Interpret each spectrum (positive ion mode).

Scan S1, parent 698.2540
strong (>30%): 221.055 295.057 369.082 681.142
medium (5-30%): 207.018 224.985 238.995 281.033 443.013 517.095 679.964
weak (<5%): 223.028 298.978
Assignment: Reads as siloxane background ion. A better scan would help confirm this. It comes off at 23.2 min.

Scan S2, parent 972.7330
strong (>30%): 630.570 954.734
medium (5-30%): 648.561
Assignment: Best ion formula, uncertain: C54H102NO13+. It comes off at 23.1 min.

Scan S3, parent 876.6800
strong (>30%): 184.038 [C11H6NO2+] 311.273 [C23H35+]
medium (5-30%): 526.438 [C31H61NO3P+] 817.702
weak (<5%): 590.625 [C40H80NO+] 796.658
Assignment: Tentatively the lipid PC O-44:6 (C52H94NO7P, [M+H]+). A better scan would help confirm this. It comes off at 24.0 min.

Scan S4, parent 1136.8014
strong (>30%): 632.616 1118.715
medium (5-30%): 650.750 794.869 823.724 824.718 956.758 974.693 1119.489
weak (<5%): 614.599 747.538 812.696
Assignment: Best ion formula, uncertain: C60H114NO18+. A better scan would help confirm this. It comes off at 23.8 min.

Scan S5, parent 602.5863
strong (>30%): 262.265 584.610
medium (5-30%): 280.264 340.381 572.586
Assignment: Composition C40H76NO2+; not identified further. A better scan would help confirm this. It comes off at 23.7 min.

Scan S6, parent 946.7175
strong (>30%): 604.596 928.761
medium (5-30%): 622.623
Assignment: Best ion formula, uncertain: C52H100NO13+. Some main peaks are unassigned, so the spectrum may be mixed. It comes off at 23.2 min.

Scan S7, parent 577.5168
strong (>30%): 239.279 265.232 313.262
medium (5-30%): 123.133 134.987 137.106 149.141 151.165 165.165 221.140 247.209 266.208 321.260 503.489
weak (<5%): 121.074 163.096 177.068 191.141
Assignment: Composition C37H69O4+; not identified further. A better scan would help confirm this. It comes off at 23.3 min.

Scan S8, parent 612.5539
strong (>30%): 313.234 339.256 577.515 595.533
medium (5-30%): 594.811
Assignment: Best ion formula, uncertain: C37H74NO5+. It comes off at 23.3 min.

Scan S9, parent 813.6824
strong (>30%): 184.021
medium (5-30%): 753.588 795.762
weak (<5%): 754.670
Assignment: Best ion formula, uncertain: C47H94N2O6P+. A better scan would help confirm this. Some main peaks are unassigned, so the spectrum may be mixed. It comes off at 23.8 min.

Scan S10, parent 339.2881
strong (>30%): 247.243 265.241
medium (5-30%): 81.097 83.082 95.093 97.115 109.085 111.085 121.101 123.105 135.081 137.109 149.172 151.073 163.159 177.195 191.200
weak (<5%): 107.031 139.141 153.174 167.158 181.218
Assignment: Composition C21H39O3+; not identified further. A better scan would help confirm this. Some main peaks are unassigned, so the spectrum may be mixed. It comes off at 23.4 min.

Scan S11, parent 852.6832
strong (>30%): 184.015 [C7H7NO3P+]
medium (5-30%): 792.600 [C47H85O7P+•] 793.616
weak (<5%): 566.509
Assignment: Probably PC O-42:4, C50H94NO7P, as [M+H]+. A better scan would help confirm this. It comes off at 24.0 min.

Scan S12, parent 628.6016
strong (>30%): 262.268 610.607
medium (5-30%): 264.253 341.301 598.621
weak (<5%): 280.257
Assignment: Composition C42H78NO2+; not identified further. A better scan would help confirm this. Some main peaks are unassigned, so the spectrum may be mixed. It comes off at 23.7 min.

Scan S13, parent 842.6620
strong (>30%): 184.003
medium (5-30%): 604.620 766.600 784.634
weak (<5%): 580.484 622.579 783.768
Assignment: Tentatively the lipid PC 40:2 (C48H92NO8P, [M+H]+). It comes off at 23.6 min.

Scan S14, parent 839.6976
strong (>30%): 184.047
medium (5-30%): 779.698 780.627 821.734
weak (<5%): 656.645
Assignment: Best ion formula, uncertain: C49H96N2O6P+. A better scan would help confirm this. It comes off at 23.4 min.

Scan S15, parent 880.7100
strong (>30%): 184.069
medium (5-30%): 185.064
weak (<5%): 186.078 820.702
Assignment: Best ion formula, uncertain: C52H99NO7P+. A better scan would help confirm this. It comes off at 24.0 min.

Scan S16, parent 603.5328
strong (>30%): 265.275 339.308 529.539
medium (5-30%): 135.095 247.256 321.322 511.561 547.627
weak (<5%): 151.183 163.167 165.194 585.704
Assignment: Composition C39H71O4+; not identified further. A better scan would help confirm this. Some main peaks are unassigned, so the spectrum may be mixed. It comes off at 23.4 min.

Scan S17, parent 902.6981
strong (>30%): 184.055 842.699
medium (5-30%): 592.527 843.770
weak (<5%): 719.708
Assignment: Best ion formula, uncertain: C54H97NO7P+. A better scan would help confirm this. Some main peaks are unassigned, so the spectrum may be mixed. It comes off at 23.7 min.

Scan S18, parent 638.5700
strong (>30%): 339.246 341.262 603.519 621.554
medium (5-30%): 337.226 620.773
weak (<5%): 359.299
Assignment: Best ion formula, uncertain: C39H76NO5+. Some main peaks are unassigned, so the spectrum may be mixed. It comes off at 23.5 min.

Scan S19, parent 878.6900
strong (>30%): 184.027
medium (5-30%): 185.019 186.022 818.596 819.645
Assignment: Best ion formula, uncertain: C52H95NO7P+. What was isolated is the M+2 isotope of that ion. It comes off at 23.2 min.

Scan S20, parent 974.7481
strong (>30%): 632.610 956.719 [C54H100O13+•]
medium (5-30%): 650.604 823.736 [C51H99O7+ loss of C3H5NO6] 914.661 916.520
weak (<5%): 614.738 794.676 812.862 824.650 892.758 900.889
Assignment: Best ion formula, uncertain: C54H104NO13+. A better scan would help confirm this. It comes off at 24.0 min.

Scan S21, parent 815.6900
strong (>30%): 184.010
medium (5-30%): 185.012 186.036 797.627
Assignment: Best ion formula, uncertain: C47H94N2O6P+. What was isolated is the M+2 isotope of that ion. It comes off at 23.4 min.

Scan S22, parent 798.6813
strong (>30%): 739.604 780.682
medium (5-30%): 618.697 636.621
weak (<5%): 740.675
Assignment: Composition C47H92NO8+; not identified further. A better scan would help confirm this. It comes off at 24.1 min.

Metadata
Species: Homo sapiens
MS platform: LTQ Velos ETD
Preparation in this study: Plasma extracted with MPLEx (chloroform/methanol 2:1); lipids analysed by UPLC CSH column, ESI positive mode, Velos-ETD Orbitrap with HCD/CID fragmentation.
Method: LC-MS/MS lipidomics, positive mode
Clinical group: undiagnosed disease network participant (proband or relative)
Material: blood plasma
Dataset: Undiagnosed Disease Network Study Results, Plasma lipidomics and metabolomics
